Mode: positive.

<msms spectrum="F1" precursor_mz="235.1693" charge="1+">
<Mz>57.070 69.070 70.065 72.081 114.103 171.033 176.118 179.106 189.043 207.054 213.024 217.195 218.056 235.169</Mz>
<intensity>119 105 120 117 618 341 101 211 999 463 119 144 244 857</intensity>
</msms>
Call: Neutral losses: C4H8 to 179.106. Low-mass fragments fit 72.081 C4H10N+, 70.065 C4H8N+, 69.070 C5H9+, 57.070 C4H9+. RT = 1.0 min

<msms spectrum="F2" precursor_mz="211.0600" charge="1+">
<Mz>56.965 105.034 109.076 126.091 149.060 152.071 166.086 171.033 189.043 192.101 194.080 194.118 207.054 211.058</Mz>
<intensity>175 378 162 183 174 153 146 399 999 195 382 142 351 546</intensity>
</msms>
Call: No annotation. RT = 1.0 min

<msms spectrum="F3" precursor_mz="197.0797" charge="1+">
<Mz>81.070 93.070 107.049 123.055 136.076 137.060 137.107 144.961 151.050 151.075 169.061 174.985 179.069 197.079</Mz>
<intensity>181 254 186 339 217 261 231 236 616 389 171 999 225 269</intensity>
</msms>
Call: Neutral losses: H2O to 179.069, CH2O2 to 151.075, C2H4O2 to 137.060. Low-mass fragments fit 169.061 C7H9N2O3+, 136.076 C8H10NO+, 93.070 C7H9+, 81.070 C6H9+. Commonly read as 136.076 (tyrosine immonium), though other structures fit. RT = 1.0 min

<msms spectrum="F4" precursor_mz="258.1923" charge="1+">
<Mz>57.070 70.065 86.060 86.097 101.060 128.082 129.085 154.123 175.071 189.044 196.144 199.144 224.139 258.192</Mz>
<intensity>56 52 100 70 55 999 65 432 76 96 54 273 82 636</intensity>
<ion>"C4H9+" "C4H8N+" "C4H8NO+" "C5H12N+" "C5H9O2+" "C5H10N3O+" "" "C9H16NO+" "" "" "C10H18N3O+ loss of CH6N2O" "C10H19N2O2+ loss of CH5N3" "" "precursor"</ion>
</msms>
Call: C11H24N5O2+; most likely C11H23N5O2 as [M+H]+. No structure assigned. Class: Carboxylic acids and derivatives. RT = 1.0 min.
Structure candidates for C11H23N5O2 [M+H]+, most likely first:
  CC(C)CC(NC(=O)CCCN=C(N)N)C(N)=O (in silico), p=12%
  CCC(C)C(NC(=O)CCCN=C(N)N)C(N)=O (in silico), p=5%
  something else, p=83%

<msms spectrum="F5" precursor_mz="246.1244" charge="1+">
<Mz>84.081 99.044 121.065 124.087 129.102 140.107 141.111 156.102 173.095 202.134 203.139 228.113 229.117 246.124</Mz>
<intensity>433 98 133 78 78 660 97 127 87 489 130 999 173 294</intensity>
<ion>"C5H10N+" "C5H7O2+" "C8H9O+" "C6H10N3+" "" "" "" "" "" "C12H16N3+ loss of CO2" "" "C13H14N3O+ loss of H2O" "" "precursor"</ion>
</msms>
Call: C13H16N3O2+; most likely C13H15N3O2 as [M+H]+. No structure assigned. RT = 1.0 min

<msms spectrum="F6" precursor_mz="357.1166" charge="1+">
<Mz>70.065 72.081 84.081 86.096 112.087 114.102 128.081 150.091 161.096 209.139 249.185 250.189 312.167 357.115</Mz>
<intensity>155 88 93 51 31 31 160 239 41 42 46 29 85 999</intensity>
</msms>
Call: Candidate ion formulas, none certain: C10H22N4O8P+, score 0.09. Low-mass fragments fit 128.081 C5H10N3O+, 114.102 C5H12N3+, 86.096 C5H12N+, 84.081 C5H10N+, 72.081 C4H10N+, 70.065 C4H8N+. Commonly read as 86.096 (leucine or isoleucine immonium), 84.081 (lysine or pipecolate immonium), 70.065 (proline immonium), though other structures fit. RT = 1.0 min

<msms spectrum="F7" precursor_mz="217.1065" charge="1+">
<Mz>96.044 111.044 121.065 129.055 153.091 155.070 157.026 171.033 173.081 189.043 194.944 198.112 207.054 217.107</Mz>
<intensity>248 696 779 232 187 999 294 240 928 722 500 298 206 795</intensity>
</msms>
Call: Best ion formula, uncertain: C9H14N4NaO+. RT = 1.0 min

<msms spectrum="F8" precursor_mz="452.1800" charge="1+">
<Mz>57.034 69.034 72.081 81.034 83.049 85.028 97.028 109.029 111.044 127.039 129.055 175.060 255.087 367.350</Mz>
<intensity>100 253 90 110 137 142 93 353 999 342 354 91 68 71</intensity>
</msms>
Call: Low-mass fragments fit 129.055 C6H9O3+, 127.039 C6H7O3+, 111.044 C6H7O2+, 109.029 C6H5O2+, 85.028 C4H5O2+, 83.049 C5H7O+, 81.034 C5H5O+, 72.081 C4H10N+, 69.034 C4H5O+, 57.034 C3H5O+. RT = 1.0 min

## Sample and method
Species: Rattus norvegicus
Acquired on: Q Exactive
Preparation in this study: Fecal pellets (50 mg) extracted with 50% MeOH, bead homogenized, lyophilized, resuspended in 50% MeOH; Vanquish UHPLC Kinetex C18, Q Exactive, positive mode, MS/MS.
Material: feces
Study: ONR RatStudy
Repository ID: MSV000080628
